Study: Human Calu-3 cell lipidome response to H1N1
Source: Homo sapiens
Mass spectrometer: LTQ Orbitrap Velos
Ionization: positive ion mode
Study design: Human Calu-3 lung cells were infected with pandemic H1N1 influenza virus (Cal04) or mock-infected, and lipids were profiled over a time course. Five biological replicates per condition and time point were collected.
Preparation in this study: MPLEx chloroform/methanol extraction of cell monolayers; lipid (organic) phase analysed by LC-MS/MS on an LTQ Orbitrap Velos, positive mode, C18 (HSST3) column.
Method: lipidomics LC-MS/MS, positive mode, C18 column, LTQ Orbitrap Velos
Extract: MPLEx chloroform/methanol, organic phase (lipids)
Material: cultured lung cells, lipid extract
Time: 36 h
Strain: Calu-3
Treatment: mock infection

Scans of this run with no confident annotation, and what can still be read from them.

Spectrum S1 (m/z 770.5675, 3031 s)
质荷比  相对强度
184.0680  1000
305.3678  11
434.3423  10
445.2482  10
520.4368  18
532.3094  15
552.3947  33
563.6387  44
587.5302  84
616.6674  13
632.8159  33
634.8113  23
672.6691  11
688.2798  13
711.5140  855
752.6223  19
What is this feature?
Ion formula probably C43H81NO8P+.

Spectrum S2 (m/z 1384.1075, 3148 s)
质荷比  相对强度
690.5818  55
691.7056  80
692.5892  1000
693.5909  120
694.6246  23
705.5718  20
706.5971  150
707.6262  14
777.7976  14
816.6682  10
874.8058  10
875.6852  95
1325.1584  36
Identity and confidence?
Ion formula probably C76H157N2O14P2+. This ion alone may not settle the call. Much of the strong signal is not assigned to this ion.

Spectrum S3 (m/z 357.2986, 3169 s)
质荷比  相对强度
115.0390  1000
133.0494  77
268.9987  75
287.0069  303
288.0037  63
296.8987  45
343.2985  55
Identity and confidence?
Ion formula probably C21H41O4+. Class: Fatty Acyls.
Fragment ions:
- m/z 133.0494 C5H9O4+
- m/z 115.0390 C5H7O3+
